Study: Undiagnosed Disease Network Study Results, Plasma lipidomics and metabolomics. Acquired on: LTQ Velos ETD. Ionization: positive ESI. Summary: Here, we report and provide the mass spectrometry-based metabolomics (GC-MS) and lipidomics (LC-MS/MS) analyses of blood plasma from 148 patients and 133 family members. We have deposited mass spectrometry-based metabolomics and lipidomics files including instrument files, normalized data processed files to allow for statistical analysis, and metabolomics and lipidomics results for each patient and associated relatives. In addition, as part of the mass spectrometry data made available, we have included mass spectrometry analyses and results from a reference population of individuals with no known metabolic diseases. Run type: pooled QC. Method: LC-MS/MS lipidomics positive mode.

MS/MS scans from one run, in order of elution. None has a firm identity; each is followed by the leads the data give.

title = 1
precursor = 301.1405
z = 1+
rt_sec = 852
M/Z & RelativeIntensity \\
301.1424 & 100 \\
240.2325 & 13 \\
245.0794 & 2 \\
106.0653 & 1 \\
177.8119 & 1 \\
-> Ion formula probably C16H22NaO4+.

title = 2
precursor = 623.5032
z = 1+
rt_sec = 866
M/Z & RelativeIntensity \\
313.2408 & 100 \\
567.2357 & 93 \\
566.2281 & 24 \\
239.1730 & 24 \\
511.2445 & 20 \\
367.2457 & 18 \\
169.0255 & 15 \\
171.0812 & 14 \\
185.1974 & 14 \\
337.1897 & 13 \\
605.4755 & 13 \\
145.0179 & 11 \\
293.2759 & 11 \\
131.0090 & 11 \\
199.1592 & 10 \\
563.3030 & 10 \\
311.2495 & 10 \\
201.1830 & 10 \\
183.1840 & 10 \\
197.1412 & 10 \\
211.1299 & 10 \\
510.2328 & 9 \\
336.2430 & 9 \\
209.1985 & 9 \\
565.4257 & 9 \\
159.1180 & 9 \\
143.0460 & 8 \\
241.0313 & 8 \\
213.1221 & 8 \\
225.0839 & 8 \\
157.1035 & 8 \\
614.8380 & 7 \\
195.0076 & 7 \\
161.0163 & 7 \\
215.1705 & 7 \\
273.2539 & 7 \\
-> Composition C41H67O4+; not identified further. This scan alone may not settle the call. Some main peaks are unassigned, so the spectrum may be mixed.

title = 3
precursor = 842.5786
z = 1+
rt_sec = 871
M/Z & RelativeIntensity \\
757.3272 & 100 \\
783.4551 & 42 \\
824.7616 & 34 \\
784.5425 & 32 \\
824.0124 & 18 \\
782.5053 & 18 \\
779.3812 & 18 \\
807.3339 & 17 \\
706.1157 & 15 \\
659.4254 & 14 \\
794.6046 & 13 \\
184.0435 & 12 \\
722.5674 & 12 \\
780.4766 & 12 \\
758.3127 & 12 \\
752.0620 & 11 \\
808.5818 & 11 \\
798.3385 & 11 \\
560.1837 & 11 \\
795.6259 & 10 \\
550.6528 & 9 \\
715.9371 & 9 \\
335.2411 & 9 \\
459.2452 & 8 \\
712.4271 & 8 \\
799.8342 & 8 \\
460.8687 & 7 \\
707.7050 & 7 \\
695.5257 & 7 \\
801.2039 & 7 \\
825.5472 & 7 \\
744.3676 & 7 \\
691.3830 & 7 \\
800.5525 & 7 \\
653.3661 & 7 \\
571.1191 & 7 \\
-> Ion formula probably C50H76N5O6+. This ion alone may not settle the call. Some main peaks are unassigned, so the spectrum may be mixed.

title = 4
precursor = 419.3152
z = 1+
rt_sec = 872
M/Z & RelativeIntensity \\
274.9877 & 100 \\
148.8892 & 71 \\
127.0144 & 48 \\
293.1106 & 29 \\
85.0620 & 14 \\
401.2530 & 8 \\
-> Composition C26H43O4+; not identified further. This scan alone may not settle the call. Some main peaks are unassigned, so the spectrum may be mixed.

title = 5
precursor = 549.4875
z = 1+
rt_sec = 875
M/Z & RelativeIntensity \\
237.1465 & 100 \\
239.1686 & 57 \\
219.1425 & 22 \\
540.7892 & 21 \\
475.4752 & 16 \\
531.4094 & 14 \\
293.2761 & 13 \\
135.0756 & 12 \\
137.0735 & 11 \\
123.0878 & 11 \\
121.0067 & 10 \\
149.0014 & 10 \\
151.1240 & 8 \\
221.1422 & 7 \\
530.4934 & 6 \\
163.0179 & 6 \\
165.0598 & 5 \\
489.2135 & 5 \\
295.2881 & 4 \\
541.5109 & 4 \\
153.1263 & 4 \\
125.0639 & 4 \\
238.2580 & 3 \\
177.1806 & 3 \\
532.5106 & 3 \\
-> Composition C35H65O4+; not identified further. This scan alone may not settle the call. Some main peaks are unassigned, so the spectrum may be mixed.

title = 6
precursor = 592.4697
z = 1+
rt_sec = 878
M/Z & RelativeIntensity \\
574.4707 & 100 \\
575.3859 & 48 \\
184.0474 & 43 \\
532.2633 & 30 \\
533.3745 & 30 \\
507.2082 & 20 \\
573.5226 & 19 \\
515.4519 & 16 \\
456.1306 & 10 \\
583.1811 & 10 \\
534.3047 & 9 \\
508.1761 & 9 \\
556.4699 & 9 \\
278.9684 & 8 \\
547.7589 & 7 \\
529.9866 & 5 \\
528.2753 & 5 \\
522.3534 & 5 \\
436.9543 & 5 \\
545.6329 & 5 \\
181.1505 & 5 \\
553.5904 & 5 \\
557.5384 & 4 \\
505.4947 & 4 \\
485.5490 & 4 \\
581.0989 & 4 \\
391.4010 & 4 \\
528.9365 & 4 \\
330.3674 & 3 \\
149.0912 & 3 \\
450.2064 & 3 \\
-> Composition C32H67NO6P+; not identified further. This scan alone may not settle the call. Some main peaks are unassigned, so the spectrum may be mixed.

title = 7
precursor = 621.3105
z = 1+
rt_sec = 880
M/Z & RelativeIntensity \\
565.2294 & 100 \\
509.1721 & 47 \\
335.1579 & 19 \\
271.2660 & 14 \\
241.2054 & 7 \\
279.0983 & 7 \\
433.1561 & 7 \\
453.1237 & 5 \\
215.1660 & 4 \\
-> Composition C33H51O7P2+; not identified further. This scan alone may not settle the call. Some main peaks are unassigned, so the spectrum may be mixed.

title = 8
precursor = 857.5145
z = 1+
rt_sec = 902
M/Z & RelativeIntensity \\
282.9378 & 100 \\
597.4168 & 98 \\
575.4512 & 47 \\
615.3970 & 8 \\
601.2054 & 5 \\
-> Ion formula probably C43H79NaO13P+. This scan alone may not settle the call.
